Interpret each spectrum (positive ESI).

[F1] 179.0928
79.0555 3
83.0866 3
88.0229 3
89.1001 2
91.0551 7
93.0711 3
95.0503 4
95.0609 22 C5H7N2+
95.0867 4
99.0455 3
99.0928 3
105.0347 3
105.0708 3
107.0866 3
109.0659 3
119.0503 12
120.0569 5
121.0662 2
121.1025 4
133.0657 4
133.1028 3
135.0817 5
137.0609 4
137.0821 100 C6H9N4+
147.0438 25 C7H5N3O+•
161.0612 5
161.0836 4
162.0435 2
163.0768 5
179.0947 14 precursor
Annotation: Ion formula probably C8H11N4O+. This scan alone may not settle the call. It comes off at 0.3 min.

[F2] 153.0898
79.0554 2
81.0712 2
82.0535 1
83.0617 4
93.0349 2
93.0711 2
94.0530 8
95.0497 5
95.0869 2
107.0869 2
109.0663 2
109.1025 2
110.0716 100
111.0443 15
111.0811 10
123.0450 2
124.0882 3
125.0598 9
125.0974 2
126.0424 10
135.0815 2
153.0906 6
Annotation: Ion C9H13O2+, likely [M+H]+ of C9H12O2; structure open. It comes off at 0.3 min.

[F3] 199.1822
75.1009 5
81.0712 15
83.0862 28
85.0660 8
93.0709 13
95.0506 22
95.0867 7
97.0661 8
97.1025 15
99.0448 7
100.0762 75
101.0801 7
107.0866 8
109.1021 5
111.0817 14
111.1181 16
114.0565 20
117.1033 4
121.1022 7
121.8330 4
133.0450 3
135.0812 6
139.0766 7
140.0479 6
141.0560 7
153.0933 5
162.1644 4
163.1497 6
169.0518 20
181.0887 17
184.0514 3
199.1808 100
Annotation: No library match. Formula: undetermined. Small ions: 100.0762 C5H10NO+, 83.0862 C6H11+. It comes off at 0.3 min.

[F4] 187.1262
81.0710 4
83.0502 4
83.0867 9
88.0221 100 C3H6NS+
141.0925 5
145.1018 4
147.0829 5
148.0147 4
159.0815 4
161.0973 9
187.1264 65 precursor
Annotation: Ion C9H19N2S+, likely [M+H]+ of C9H18N2S; structure open. This scan alone may not settle the call. It comes off at 0.4 min.
Structure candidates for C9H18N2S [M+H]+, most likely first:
3-cyclohexyl-1,1-dimethylthiourea, CN(C)C(=S)NC1CCCCC1: 4%
N,4-diethyl-4-methyl-1,3-thiazinan-2-imine, CCN=C1NC(C)(CC)CCS1: 3%
CSCC(N)=NC1CCCCC1 (in silico): 3%
other: 90%

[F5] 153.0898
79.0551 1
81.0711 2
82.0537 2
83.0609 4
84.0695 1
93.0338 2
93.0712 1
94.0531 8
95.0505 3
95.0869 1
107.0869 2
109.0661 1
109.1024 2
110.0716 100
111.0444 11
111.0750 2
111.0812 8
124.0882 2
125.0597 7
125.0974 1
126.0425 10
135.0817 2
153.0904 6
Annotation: Ion C9H13O2+, likely [M+H]+ of C9H12O2; structure open. It comes off at 0.4 min.

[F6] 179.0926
81.0709 4 C6H9+
91.0555 4
93.0707 6
95.0504 6
95.0610 24 C5H7N2+
95.0867 4
99.0931 3
105.0347 6
105.0711 4
107.0863 3
111.0817 2
119.0504 16
119.0875 4
123.0454 2
123.1180 4
133.0663 3
133.1025 4
135.0821 11
135.8549 2
137.0605 5
137.0822 100 C6H9N4+
137.8603 2
147.0443 34
151.1140 3
153.0914 2
161.0612 5
179.0949 16 precursor
Annotation: Ion formula probably C8H11N4O+. This scan alone may not settle the call. It comes off at 0.4 min.

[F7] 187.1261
81.0709 4 C6H9+
83.0868 19
87.0453 3
88.0221 100 C3H6NS+
95.0864 5 C7H11+
145.1021 5
161.0970 6
187.1262 57 precursor
Annotation: Tentatively 3-cyclohexyl-1,1-dimethylthiourea, CN(C)C(=S)NC1CCCCC1 (C9H18N2S, [M+H]+). It comes off at 0.5 min.
Structure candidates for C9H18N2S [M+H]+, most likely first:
3-cyclohexyl-1,1-dimethylthiourea, CN(C)C(=S)NC1CCCCC1: 65%
other: 35%

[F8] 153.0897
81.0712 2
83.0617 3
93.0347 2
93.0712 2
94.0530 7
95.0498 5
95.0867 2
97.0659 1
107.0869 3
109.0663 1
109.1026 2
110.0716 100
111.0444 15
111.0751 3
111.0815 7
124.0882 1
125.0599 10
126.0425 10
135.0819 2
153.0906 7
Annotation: Ion C9H13O2+, likely [M+H]+ of C9H12O2; structure open. It comes off at 0.5 min.

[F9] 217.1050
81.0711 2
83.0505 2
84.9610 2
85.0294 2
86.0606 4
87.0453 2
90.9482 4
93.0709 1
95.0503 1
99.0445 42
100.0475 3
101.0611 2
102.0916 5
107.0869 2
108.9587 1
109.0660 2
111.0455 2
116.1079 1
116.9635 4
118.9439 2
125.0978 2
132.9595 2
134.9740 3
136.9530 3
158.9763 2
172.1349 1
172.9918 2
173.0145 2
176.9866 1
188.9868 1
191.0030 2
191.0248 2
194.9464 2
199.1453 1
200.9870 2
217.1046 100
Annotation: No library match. Formula: undetermined. Small ions: 86.0606 C4H8NO+. It comes off at 0.5 min.

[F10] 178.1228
79.0555 3
81.0704 5 C6H9+
85.0290 5
89.0611 3
90.9490 4
91.0547 12 C7H7+
95.0506 4
97.0295 3
99.0454 4
105.0713 4
109.0662 4
113.9651 5
115.9802 2
119.0493 48 C8H7O+
120.0538 3
128.9870 3
131.0567 4
131.9742 9
132.9601 3
133.0663 4
137.0596 5
139.0402 3
146.9978 3
147.0439 17
149.0668 3
149.9866 3
151.0769 3
153.0506 6
155.9746 8
159.9707 3
161.0594 6
162.0911 5 C10H12NO+
172.9529 7
173.0136 2
174.9874 3
178.1226 100 precursor
Annotation: Ion C11H16NO+, likely [M+H]+ of C11H15NO; structure open. It comes off at 0.5 min.

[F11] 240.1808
89.0603 48 C4H9O2+
90.0635 2
90.9483 2
95.0496 1
95.0861 1
99.0445 2
103.0393 2
107.0706 5 C4H11O3+ (*OCCOCCO)
113.9639 5
131.9741 2
133.0860 29
134.0894 2
144.9948 1
151.0965 6 C6H15O4+ (*OCCOCCOCCO)
158.9742 5
172.9897 5
173.0119 1
176.9848 2
177.1123 7 C8H17O4+
181.0496 1
191.0000 1
191.0221 1
195.1227 100 C8H19O5+
196.0057 2
196.1260 12
208.8839 1
214.0154 1
217.0154 1
218.9962 2
223.0600 1
223.0948 1
231.8991 1
236.8786 1
240.1807 2 precursor
Annotation: [M+NH4]+ of C10H22O5, probably 3,6,9,12-Tetraoxatetradecan-1-ol, CCOCCOCCOCCOCCO. Class: Organooxygen compounds. It comes off at 0.5 min.
Structure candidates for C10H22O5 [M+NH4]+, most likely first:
3,6,9,12-Tetraoxatetradecan-1-ol, CCOCCOCCOCCOCCO: 72%
other: 28%

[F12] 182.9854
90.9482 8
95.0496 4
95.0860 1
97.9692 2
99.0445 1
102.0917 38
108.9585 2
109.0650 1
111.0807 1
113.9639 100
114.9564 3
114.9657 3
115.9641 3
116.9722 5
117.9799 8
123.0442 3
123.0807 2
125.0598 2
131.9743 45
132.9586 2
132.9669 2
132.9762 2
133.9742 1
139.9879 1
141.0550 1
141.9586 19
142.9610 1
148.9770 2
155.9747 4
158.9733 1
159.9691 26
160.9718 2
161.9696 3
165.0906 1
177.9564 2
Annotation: Reads as iron adduct ion (FeC5H7N2O2+). It comes off at 0.5 min.

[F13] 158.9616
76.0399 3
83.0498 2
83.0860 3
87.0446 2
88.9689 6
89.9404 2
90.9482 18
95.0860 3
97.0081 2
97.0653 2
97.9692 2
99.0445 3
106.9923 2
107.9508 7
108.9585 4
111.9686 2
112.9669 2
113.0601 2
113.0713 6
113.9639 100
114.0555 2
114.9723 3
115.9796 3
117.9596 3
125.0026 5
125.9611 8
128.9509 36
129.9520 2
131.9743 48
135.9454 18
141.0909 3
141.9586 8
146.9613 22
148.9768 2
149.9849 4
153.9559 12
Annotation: Likely inorganic or metal-containing ion. It comes off at 0.6 min.

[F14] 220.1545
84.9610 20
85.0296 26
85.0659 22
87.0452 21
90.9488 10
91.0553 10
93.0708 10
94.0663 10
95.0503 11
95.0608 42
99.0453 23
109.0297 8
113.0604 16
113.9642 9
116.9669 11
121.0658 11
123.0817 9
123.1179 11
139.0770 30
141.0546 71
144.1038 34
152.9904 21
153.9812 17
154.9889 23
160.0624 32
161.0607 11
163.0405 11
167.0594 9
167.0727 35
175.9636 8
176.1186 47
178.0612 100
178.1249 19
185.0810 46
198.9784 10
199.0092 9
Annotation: Ion formula probably C10H22NO4+. This scan alone may not settle the call. Some main peaks are unassigned, so the spectrum may be mixed. It comes off at 0.6 min.

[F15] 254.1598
83.0867 7
84.9608 10
85.0295 7 C4H5O2+
87.0447 48 C4H7O2+
89.0610 18
95.0501 7 C6H7O+
95.0866 9 C7H11+
97.0659 8 C6H9O+
99.0450 9 C5H7O2+
102.0560 8
103.0392 39 C4H7O3+
111.0818 7
113.9652 21
123.0451 10 C7H7O2+
125.0610 7
131.9755 11
131.9966 7
133.0866 7 C6H13O3+
141.9809 16
162.0925 8
163.0965 78 C7H15O4+
164.1017 7
165.0905 7 C10H13O2+
172.9921 18
184.9921 7
187.0072 22
191.0934 24
194.9458 7
208.1203 8
209.1019 100 C8H17O6+
212.9869 10
213.9251 23
232.9306 8
233.0133 10
237.0779 19
250.9413 7
Annotation: Ion C10H24NO6+, likely [M+NH4]+ of C10H20O6; structure open. It comes off at 0.6 min.

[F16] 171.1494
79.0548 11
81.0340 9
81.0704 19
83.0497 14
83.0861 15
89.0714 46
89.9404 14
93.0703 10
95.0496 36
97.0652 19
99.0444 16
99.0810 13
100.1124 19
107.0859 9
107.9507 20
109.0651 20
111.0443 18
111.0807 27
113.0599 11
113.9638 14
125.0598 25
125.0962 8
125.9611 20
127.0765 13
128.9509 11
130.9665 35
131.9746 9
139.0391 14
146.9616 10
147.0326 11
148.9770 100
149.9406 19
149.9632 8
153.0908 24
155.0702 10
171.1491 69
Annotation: Ion formula probably C9H19N2O+. This scan alone may not settle the call. Some main peaks are unassigned, so the spectrum may be mixed. It comes off at 0.6 min.

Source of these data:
Listed for the study as a whole: Homo sapiens, environmental samples
Instrument: Orbitrap (Q-Exactive)
Study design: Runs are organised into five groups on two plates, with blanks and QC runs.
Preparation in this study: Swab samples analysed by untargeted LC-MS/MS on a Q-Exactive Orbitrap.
Sample metadata: material: swab
Repository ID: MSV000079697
